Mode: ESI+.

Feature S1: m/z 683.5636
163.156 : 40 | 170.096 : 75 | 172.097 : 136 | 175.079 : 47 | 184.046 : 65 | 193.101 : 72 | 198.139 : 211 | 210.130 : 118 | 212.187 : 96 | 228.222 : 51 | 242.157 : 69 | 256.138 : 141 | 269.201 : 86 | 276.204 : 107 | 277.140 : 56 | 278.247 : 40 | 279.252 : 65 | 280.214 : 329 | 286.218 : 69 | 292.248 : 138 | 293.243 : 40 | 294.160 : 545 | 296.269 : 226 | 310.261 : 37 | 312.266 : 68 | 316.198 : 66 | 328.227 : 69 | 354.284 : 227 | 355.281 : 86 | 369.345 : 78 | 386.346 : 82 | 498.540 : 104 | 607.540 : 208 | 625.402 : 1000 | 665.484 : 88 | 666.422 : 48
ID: Fragments with one fitting formula: 172.097 C8H14NO3+, 170.096 C12H12N+. Formula: undetermined. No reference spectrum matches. Eluted at 1154 s.

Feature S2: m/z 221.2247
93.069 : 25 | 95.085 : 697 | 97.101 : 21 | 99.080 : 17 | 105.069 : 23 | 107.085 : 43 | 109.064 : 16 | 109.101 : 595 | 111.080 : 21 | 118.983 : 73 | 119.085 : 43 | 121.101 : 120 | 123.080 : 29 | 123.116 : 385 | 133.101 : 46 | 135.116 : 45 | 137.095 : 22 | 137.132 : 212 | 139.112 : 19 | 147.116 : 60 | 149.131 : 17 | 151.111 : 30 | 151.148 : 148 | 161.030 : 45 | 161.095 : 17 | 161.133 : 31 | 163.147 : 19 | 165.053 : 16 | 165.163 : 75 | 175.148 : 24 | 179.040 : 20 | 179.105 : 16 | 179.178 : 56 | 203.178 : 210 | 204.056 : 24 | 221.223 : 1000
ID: Losses from the precursor: C4H8 to 165.163. Ranked ion formulas (unconfirmed): C16H29+ (71% of fragment height). If C16H29+: peaks explained: 179.178 C13H23+, 165.163 C12H21+, 151.148 C11H19+, 137.132 C10H17+, 135.116 C10H15+, 123.116 C9H15+, 121.101 C9H13+, 109.101 C8H13+, 107.085 C8H11+, 95.085 C7H11+. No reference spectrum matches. Eluted at 1273 s.

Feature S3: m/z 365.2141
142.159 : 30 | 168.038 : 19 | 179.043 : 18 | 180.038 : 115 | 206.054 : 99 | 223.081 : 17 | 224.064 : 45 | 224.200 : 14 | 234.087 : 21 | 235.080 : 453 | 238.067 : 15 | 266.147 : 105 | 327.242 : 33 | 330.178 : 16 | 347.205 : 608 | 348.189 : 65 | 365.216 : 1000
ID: Losses from the precursor: NH3 to 348.189, H2O to 347.205. Ranked ion formulas (unconfirmed): C16H30N4NaO4+ (83% of fragment height). If right, neutral C16H30N4O4, [M+Na]+. If C16H30N4NaO4+: assigned ions: 348.189 C16H27N3NaO4+, 347.205 C16H28N4NaO3+, 266.147 C11H21N3NaO3+, 235.080 C8H12N4NaO3+, 224.064 C7H11N3NaO4+, 206.054 C7H9N3NaO3+, 180.038 C5H7N3NaO3+, 142.159 C9H20N+. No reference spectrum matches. Eluted at 1025 s.

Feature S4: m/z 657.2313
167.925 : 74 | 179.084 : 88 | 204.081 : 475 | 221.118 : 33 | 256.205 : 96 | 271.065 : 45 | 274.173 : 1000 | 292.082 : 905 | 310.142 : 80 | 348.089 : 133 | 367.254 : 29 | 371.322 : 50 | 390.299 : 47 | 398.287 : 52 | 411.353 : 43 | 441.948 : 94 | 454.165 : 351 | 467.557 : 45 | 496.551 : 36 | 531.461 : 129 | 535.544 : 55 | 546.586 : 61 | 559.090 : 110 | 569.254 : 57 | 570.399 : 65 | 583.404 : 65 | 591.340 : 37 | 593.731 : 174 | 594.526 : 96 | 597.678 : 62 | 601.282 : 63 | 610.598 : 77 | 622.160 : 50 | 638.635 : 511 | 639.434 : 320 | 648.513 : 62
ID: Best ion formula, uncertain: C25H41N2O18+. Eluted at 2396 s.

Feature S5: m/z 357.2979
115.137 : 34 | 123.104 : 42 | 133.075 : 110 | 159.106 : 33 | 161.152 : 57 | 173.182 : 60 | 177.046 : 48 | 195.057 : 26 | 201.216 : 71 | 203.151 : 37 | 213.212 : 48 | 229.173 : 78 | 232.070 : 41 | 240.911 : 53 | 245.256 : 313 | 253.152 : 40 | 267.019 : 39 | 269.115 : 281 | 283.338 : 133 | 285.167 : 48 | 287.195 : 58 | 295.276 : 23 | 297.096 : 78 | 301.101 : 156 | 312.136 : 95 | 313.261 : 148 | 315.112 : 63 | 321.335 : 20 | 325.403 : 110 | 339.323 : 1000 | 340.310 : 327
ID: Best ion formula, uncertain: C21H41O4+. This scan alone may not settle the call. Some main peaks are unassigned, so the spectrum may be mixed. Eluted at 1591 s.

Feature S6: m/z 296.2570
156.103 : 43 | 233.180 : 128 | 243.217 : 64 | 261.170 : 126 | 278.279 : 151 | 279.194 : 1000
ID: Composition C18H34NO2+; not identified further. This scan alone may not settle the call. Some main peaks are unassigned, so the spectrum may be mixed. Eluted at 910 s.

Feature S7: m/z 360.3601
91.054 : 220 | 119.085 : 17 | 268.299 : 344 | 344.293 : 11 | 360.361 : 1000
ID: Tentatively Cetalkonium, CCCCCCCCCCCCCCCC[N+](C)(C)Cc1ccccc1 or a related isomer (C25H46N, [M]+). Class: Benzene and substituted derivatives. Eluted at 1281 s.
Structure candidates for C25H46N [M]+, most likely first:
  Cetalkonium, CCCCCCCCCCCCCCCC[N+](C)(C)Cc1ccccc1, p=0.68
  something else, p=0.32
Assigned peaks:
  360.361 = C25H46N+ (precursor)
  268.299 = C18H38N+
  119.085 = C9H11+
  91.054 = C7H7+

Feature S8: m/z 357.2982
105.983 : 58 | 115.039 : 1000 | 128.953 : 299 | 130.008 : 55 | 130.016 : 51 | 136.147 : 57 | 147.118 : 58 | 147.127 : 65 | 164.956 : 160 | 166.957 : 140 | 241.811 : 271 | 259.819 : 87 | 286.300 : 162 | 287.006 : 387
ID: C21H41O4+; most likely C21H40O4 as [M+H]+. No structure assigned. Eluted at 2452 s.

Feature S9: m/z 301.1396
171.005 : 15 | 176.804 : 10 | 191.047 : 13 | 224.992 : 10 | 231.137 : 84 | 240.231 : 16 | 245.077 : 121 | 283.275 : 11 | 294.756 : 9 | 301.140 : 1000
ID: Tentatively Dibutyl phthalate, CCCCOC(=O)c1ccccc1C(=O)OCCCC or a related isomer (C16H22O4, [M+Na]+). Class: Benzene and substituted derivatives. Eluted at 812 s.
Structure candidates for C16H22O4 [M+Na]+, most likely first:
  Dibutyl phthalate, CCCCOC(=O)c1ccccc1C(=O)OCCCC, p=0.60
  Diisobutyl phthalate, CC(C)COC(=O)c1ccccc1C(=O)OCC(C)C, p=0.28
  something else, p=0.12
Assigned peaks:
  301.140 = C16H22NaO4+ (precursor)
  245.077 = C12H14NaO4+
  231.137 = C15H19O2+

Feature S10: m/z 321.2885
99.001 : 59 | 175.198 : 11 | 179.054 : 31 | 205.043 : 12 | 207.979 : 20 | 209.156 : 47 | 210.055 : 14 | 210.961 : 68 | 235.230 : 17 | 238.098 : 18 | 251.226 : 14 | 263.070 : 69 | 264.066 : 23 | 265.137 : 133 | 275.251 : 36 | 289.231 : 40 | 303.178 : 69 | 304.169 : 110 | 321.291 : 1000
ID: Composition C20H37N2O+; not identified further. This ion alone may not settle the call. Eluted at 901 s.

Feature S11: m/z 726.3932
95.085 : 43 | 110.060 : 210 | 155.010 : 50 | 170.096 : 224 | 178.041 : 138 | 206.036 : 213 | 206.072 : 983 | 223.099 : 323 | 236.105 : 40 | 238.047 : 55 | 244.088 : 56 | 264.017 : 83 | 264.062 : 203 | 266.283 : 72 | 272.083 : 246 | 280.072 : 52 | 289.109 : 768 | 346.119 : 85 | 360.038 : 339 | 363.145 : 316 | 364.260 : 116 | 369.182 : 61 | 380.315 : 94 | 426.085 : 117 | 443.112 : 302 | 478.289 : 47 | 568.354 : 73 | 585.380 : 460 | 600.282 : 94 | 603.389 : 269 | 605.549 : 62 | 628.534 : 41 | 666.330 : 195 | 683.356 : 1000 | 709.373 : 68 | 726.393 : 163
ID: Fragments with one fitting formula: 170.096 C12H12N+, 110.060 C6H8NO+. Formula: undetermined. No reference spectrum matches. Eluted at 1674 s.

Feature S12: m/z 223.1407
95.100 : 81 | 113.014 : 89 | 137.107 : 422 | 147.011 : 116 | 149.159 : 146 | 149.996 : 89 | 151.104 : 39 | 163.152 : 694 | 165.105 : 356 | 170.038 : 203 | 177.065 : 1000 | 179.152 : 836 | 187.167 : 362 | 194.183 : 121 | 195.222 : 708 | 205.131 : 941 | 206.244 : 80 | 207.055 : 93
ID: Losses from the precursor: H2O to 205.131, CO2 to 179.152. Formula: undetermined. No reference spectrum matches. Eluted at 199 s.

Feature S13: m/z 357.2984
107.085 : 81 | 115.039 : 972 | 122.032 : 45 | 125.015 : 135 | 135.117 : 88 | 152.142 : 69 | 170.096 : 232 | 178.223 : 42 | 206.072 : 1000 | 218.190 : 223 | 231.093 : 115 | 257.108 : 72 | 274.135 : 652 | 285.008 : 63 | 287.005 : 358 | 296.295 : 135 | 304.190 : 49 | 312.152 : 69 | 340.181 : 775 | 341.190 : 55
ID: Best ion formula, uncertain: C21H41O4+. This ion alone may not settle the call. Eluted at 1120 s.

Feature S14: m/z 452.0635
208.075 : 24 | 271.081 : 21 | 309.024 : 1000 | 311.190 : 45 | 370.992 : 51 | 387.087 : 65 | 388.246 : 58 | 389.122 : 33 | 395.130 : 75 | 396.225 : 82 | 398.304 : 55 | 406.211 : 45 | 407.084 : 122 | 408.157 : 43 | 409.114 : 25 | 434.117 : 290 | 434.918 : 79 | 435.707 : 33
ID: Ranked ion formulas (unconfirmed): C19H18NO10S+ (35% of fragment height). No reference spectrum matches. Eluted at 163 s.

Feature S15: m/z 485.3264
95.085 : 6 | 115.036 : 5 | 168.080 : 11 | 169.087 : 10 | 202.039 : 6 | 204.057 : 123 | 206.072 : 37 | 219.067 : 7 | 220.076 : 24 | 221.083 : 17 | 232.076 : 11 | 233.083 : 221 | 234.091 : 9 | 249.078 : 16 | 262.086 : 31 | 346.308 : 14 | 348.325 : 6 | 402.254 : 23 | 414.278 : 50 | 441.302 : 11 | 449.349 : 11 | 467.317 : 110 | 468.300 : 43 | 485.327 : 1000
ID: Losses from the precursor: NH3 to 468.300, H2O to 467.317. Ranked ion formulas (unconfirmed): C30H46ClN2O+ (91% of fragment height). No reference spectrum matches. Eluted at 1916 s.

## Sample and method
Species: Mus musculus
Mass spectrometer: LTQ Orbitrap Velos
Study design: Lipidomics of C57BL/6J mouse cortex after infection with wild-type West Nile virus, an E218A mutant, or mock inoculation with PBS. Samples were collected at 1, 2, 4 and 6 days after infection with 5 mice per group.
Run details: material: brain cortex; time: 2 days; method: LC-MS/MS lipidomics, positive mode, C18 150 mm; treatment: West Nile virus E218A mutant; strain: C57BL/6J; extract: MPLEx chloroform/methanol, lipid phase
Data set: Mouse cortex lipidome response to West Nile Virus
Keywords: omics, lipidomics, WNV
